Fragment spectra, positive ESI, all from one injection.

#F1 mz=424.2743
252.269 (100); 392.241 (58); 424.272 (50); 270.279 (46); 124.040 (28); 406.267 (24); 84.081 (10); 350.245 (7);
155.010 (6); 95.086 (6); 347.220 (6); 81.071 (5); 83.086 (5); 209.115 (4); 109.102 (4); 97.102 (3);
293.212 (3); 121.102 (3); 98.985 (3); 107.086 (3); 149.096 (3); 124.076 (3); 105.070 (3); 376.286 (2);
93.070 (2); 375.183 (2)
Small ions: 124.040 C6H6NO2+, 95.086 C7H11+, 84.081 C5H10N+, 81.071 C6H9+. Observed at 8.9 min.

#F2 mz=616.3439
286.069 (100) (C8H17NO8P+); 207.006 (21) (C6H8O6P+); 268.058 (18) (C8H15NO7P+); 98.985 (17) (H4O4P+); 313.274 (16) (C19H37O3+); 243.027 (15) (C6H12O8P+); 109.029 (14) (C6H5O2+); 86.061 (13) (C4H8NO+);
225.016 (9) (C6H10O7P+); 184.037 (7) (C4H11NO5P+); 142.027 (7) (C2H9NO4P+); 171.005 (7) (C3H8O6P+); 282.279 (6) (C18H36NO+); 127.039 (5) (C6H7O3+); 152.071 (4) (C8H10NO2+); 250.048 (4);
81.034 (4); 166.026 (3); 134.060 (3); 95.086 (2); 81.071 (2); 277.089 (2); 232.037 (2); 598.328 (2);
124.016 (2); 537.281 (2); 317.062 (2)
Best ion formula, uncertain: C27H55NO12P+. Observed at 9.0 min.

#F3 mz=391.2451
391.247 (100) (C21H36NaO5+ precursor); 149.024 (20) (C8H5O3+); 355.263 (5); 309.257 (3); 144.081 (3); 95.086 (2) (C7H11+); 81.071 (2) (C6H9+); 167.034 (2) (C8H7O4+);
373.276 (2); 248.237 (2); 145.101 (2) (C11H13+); 121.102 (2) (C9H13+); 337.253 (2); 93.070 (1) (C7H9+); 105.071 (1) (C8H9+); 159.117 (1) (C12H15+);
133.102 (1) (C10H13+); 107.086 (1) (C8H11+); 147.117 (1) (C11H15+); 109.102 (1) (C8H13+); 177.054 (1) (C10H9O3+); 161.133 (1) (C12H17+); 135.117 (1) (C10H15+); 199.149 (1) (C15H19+);
149.096 (1) (C10H13O+); 149.133 (1) (C11H17+); 119.086 (1); 79.055 (1); 131.086 (1); 99.081 (1); 319.241 (1); 97.102 (1);
215.180 (1); 83.086 (1); 173.133 (1); 321.256 (1)
Likely formula C21H36O5 ([M+Na]+, ion C21H36NaO5+). Observed at 9.0 min.

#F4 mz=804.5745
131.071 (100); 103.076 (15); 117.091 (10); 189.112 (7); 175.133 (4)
Small ions: 117.091 C6H13O2+, 103.076 C5H11O2+. Observed at 9.0 min.

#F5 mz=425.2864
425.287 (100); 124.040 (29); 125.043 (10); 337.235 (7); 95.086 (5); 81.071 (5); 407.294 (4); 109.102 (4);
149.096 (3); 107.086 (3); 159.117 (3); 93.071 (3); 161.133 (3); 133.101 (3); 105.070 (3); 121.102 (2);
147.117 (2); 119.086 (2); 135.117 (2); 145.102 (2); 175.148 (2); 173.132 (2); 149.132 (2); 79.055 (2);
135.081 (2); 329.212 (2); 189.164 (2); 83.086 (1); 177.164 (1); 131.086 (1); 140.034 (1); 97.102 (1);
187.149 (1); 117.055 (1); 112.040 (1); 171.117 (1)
Small ions: 173.132 C13H17+, 161.133 C12H17+, 159.117 C12H15+, 149.132 C11H17+, 147.117 C11H15+, 145.102 C11H13+, 135.117 C10H15+, 135.081 C9H11O+, 133.101 C10H13+, 124.040 C6H6NO2+, 121.102 C9H13+, 119.086 C9H11+, 109.102 C8H13+, 107.086 C8H11+, 105.070 C8H9+, 95.086 C7H11+, 93.071 C7H9+, 83.086 C6H11+, 81.071 C6H9+, 79.055 C6H7+. Observed at 9.0 min.

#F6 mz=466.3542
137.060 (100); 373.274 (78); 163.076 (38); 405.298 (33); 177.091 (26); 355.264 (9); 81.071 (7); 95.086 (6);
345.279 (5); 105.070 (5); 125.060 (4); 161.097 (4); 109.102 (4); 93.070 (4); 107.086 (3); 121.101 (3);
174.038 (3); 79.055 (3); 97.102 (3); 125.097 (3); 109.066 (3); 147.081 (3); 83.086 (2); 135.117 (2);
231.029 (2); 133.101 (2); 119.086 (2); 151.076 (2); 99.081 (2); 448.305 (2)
Tentative formulas, best first: C27H48NO5+ (89% of fragment height). Assuming C27H48NO5+: fragment formulas: 373.274 C24H37O3+, 355.264 C24H35O2+, 345.279 C23H37O2+, 177.091 C11H13O2+, 163.076 C10H11O2+, 161.097 C11H13O+, 137.060 C8H9O2+, 125.060 C7H9O2+, 105.070 C8H9+, 95.086 C7H11+, 81.071 C6H9+. Observed at 9.0 min.

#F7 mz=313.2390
249.185 (100) (C16H25O2+ (loss of C2H8O2)); 121.101 (53) (C9H13+); 93.070 (28) (C7H9+); 81.070 (27) (C6H9+); 135.117 (26) (C10H15+); 133.101 (25) (C10H13+); 107.086 (25) (C8H11+); 95.086 (24) (C7H11+);
147.117 (22) (C11H15+); 213.164 (22) (C16H21+); 231.174 (20) (C16H23O+ (loss of C2H10O3)); 83.086 (18) (C6H11+); 137.096 (18) (C9H13O+); 151.112 (17) (C10H15O+); 97.102 (16) (C7H13+); 109.102 (15) (C8H13+);
281.211 (15) (C17H29O3+ (loss of CH4O)); 119.086 (13) (C9H11+); 79.055 (12) (C6H7+); 203.179 (12) (C15H23+); 245.226 (11); 91.055 (11) (C7H7+); 131.086 (11) (C10H11+); 263.237 (11);
123.117 (10) (C9H15+); 149.096 (9) (C10H13O+); 296.295 (9); 111.081 (8) (C7H11O+); 105.070 (8) (C8H9+); 149.133 (8) (C11H17+); 153.091 (8) (C9H13O2+); 165.127 (8) (C11H17O+);
97.065 (7) (C6H9O+); 123.081 (7) (C8H11O+); 221.190 (7) (C15H25O+ (loss of C3H8O3)); 139.112 (7) (C9H15O+)
Tentatively dimethyl (E)-hexadec-7-enedioate, COC(=O)CCCCCC=CCCCCCCCC(=O)OC or a related isomer (C18H32O4, [M+H]+). Observed at 9.0 min.
Structure candidates for C18H32O4 [M+H]+, most likely first: dimethyl (E)-hexadec-7-enedioate, COC(=O)CCCCCC=CCCCCCCCC(=O)OC 0.35; not listed 0.65

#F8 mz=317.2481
317.248 (100) (C21H33O2+ precursor); 281.226 (31) (C21H29+ (loss of 2 H2O)); 299.237 (24) (C21H31O+ (loss of H2O)); 271.206 (22) (C19H27O+ (loss of C2H6O)); 98.985 (18); 137.096 (16) (C9H13O+); 107.086 (15) (C8H11+); 187.148 (15) (C14H19+);
81.071 (14) (C6H9+); 149.096 (14) (C10H13O+); 95.086 (13) (C7H11+); 147.117 (12) (C11H15+); 133.102 (12) (C10H13+); 111.081 (12) (C7H11O+); 161.133 (12) (C12H17+); 109.102 (12) (C8H13+);
121.102 (12) (C9H13+); 159.117 (12) (C12H15+); 173.133 (10) (C13H17+); 109.029 (10) (C6H5O2+); 135.117 (10) (C10H15+); 201.164 (10) (C15H21+); 145.101 (9) (C11H13+); 105.070 (9) (C8H9+);
93.071 (9) (C7H9+); 175.112 (9) (C12H15O+); 119.086 (9) (C9H11+); 207.005 (8); 185.133 (7) (C14H17+); 199.149 (6) (C15H19+); 211.148 (6); 131.086 (6) (C10H11+);
253.196 (6) (C19H25+ (loss of C2H8O2)); 97.102 (6) (C7H13+); 197.133 (6); 299.201 (6)
Tentatively pregnenolone, CC(=O)C1CCC2C3CC=C4CC(O)CCC4(C)C3CCC12C or a related isomer (C21H32O2, [M+H]+). Class: Steroids and steroid derivatives. Observed at 9.1 min.
Structure candidates for C21H32O2 [M+H]+, most likely first: pregnenolone, CC(=O)C1CCC2C3CC=C4CC(O)CCC4(C)C3CCC12C 0.49; CC(=O)C1CCC2C3CC=C4CCCC(O)C4(C)C3CCC12C 0.05; not listed 0.46

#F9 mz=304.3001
304.300 (100) (C21H38N+ precursor); 91.055 (41) (C7H7+); 212.237 (26) (C14H30N+ (loss of C7H8))
Benzododecinium, CCCCCCCCCCCC[N+](C)(C)Cc1ccccc1 or a close isomer (C21H38N, [M]+). Class: Benzene and substituted derivatives. Observed at 9.1 min.
Structure candidates for C21H38N [M]+, most likely first: Benzododecinium, CCCCCCCCCCCC[N+](C)(C)Cc1ccccc1 0.97; not listed 0.03

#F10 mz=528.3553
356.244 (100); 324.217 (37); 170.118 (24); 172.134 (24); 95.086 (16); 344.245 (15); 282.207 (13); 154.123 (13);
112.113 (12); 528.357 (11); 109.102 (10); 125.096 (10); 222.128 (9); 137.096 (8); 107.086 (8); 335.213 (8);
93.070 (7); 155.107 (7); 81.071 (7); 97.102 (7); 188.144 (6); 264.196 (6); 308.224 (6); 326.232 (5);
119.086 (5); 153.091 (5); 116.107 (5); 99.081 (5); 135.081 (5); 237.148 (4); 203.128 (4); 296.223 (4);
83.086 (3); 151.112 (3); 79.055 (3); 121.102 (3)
Tentative formulas, best first: C28H50NO8+ (96% of fragment height). Small ions: 137.096 C9H13O+, 125.096 C8H13O+, 112.113 C7H14N+, 109.102 C8H13+, 107.086 C8H11+, 97.102 C7H13+, 95.086 C7H11+, 93.070 C7H9+, 81.071 C6H9+. Observed at 9.1 min.

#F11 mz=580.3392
580.345 (100) (C30H50N3O6S+ precursor); 179.049 (46); 162.022 (32) (C5H8NO3S+); 81.071 (25) (C6H9+); 76.022 (21) (C2H6NS+); 562.331 (18) (C30H48N3O5S+ (loss of H2O)); 195.003 (18); 95.086 (16) (C7H11+);
367.210 (13) (C18H29N3O5+•); 121.102 (11) (C9H13+); 233.059 (11) (C8H13N2O4S+); 109.102 (11) (C8H13+); 308.092 (9); 107.086 (9) (C8H11+); 93.071 (8) (C7H9+); 105.070 (8) (C8H9+);
177.055 (8) (C10H9O3+); 135.117 (7) (C10H15+); 79.055 (6) (C6H7+); 125.096 (6) (C8H13O+); 116.017 (6) (C4H6NOS+); 144.011 (6) (C5H6NO2S+); 123.117 (6) (C9H15+); 147.117 (5) (C11H15+);
83.086 (5) (C6H11+); 149.132 (5); 84.081 (4) (C5H10N+); 97.101 (4) (C7H13+); 307.226 (4); 133.101 (4) (C10H13+); 91.055 (4) (C7H7+); 236.126 (4) (C8H18N3O5+);
293.210 (3); 99.081 (3) (C6H11O+); 119.086 (3) (C9H11+); 151.112 (3) (C10H15O+)
Likely formula C30H49N3O6S ([M+H]+, ion C30H50N3O6S+). Class: Carboxylic acids and derivatives. Observed at 9.2 min.
Structure candidates for C30H49N3O6S [M+H]+, most likely first: CC(C)=CCCC(C)=CCCC(C)=CCCC(C)=CCSCC(NC(=O)CCC(N)C(=O)O)C(=O)NCC(=O)O 0.47; CC(C)=CCCC(C)=CCCC(C)=CCCC(C)=CCNC(CCC(=O)NC(CS)C(=O)NCC(=O)O)C(=O)O 0.14; not listed 0.39

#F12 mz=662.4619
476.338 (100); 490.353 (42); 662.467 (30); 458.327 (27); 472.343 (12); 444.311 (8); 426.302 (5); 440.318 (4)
Tentative formulas, best first: C38H64NO8+ (98% of fragment height). If right, neutral C38H63NO8, [M+H]+. Assuming C38H64NO8+: assigned ions: 490.353 C29H48NO5+, 476.338 C28H46NO5+, 472.343 C29H46NO4+, 458.327 C28H44NO4+, 444.311 C27H42NO4+, 426.302 C27H40NO3+. Observed at 9.2 min.

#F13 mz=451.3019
162.022 (100) (C5H8NO3S+); 179.049 (97); 81.071 (64) (C6H9+); 95.086 (47) (C7H11+); 76.022 (46) (C2H6NS+); 109.102 (31) (C8H13+); 121.102 (31) (C9H13+); 107.086 (29) (C8H11+);
116.017 (25) (C4H6NOS+); 93.071 (24) (C7H9+); 144.012 (24) (C5H6NO2S+); 149.133 (22) (C11H17+); 135.117 (20) (C10H15+); 123.117 (18) (C9H15+); 79.055 (14) (C6H7+); 310.311 (13) (C20H40NO+);
105.070 (12) (C8H9+); 133.101 (11) (C10H13+); 161.133 (11) (C12H17+); 119.086 (11) (C9H11+); 97.102 (11) (C7H13+); 137.132 (10) (C10H17+); 161.038 (10); 147.117 (10) (C11H15+);
163.148 (8) (C12H19+); 125.096 (8) (C8H13O+); 91.055 (7) (C7H7+); 115.037 (7); 83.086 (7) (C6H11+); 434.291 (7); 175.149 (6) (C13H19+); 99.081 (6) (C6H11O+);
398.313 (6); 159.117 (6) (C12H15+); 319.311 (6) (C21H39N2+); 131.086 (6) (C10H11+)
Best ion formula, uncertain: C25H43N2O3S+. A better scan would help confirm this. Observed at 9.2 min.
Structure candidates for C25H42N2O3S [M+H]+, most likely first: S-[(2E,6E,10E)-geranylgeranyl]-cysteinylglycine, CC(C)=CCCC(C)=CCCC(C)=CCCC(C)=CCSCC(N)C(=O)NCC(=O)O 0.29; not listed 0.71

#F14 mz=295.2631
245.227 (100) (C18H29+ (loss of CH6O2)); 263.237 (81) (C18H31O+ (loss of CH4O)); 95.086 (66) (C7H11+); 81.071 (64) (C6H9+); 97.102 (62) (C7H13+); 83.086 (59) (C6H11+); 109.102 (48) (C8H13+); 133.101 (39) (C10H13+);
121.102 (35) (C9H13+); 147.117 (34) (C11H15+); 161.133 (32) (C12H17+); 135.117 (32) (C10H15+); 149.133 (31) (C11H17+); 107.086 (30) (C8H11+); 119.086 (29) (C9H11+); 123.117 (26) (C9H15+);
93.070 (26) (C7H9+); 111.117 (25) (C8H15+); 163.148 (24) (C12H19+); 175.148 (24); 105.070 (20) (C8H9+); 277.216 (20); 151.112 (19) (C10H15O+); 189.164 (16);
79.055 (14) (C6H7+); 97.065 (14) (C6H9O+); 91.055 (13) (C7H7+); 165.128 (13) (C11H17O+); 137.096 (12) (C9H13O+); 125.096 (12) (C8H13O+); 137.133 (12) (C10H17+); 111.081 (12) (C7H11O+);
179.143 (12) (C12H19O+); 295.263 (11) (C19H35O2+ precursor); 167.143 (10) (C11H19O+); 99.081 (10) (C6H11O+)
Likely formula C19H34O2 ([M+H]+, ion C19H35O2+). Class: Fatty Acyls. Observed at 9.2 min.

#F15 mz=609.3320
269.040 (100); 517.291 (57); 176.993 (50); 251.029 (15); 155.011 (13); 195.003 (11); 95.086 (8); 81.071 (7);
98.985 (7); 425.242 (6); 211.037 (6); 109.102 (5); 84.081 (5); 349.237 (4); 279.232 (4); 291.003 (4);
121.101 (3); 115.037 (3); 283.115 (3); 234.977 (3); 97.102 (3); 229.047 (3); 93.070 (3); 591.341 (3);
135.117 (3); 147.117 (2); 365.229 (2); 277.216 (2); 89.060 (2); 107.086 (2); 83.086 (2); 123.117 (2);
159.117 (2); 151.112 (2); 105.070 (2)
Small ions: 95.086 C7H11+, 81.071 C6H9+. Observed at 9.2 min.

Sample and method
Organism or sample type: Mus musculus
MS platform: Q Exactive
Preparation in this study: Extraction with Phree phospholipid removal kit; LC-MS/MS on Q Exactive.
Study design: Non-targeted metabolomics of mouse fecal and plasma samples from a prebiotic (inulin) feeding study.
Extract: Phree phospholipid removal kit
Treatment: inulin prebiotic
Material: feces
Title: Plasma and Fecal Samples
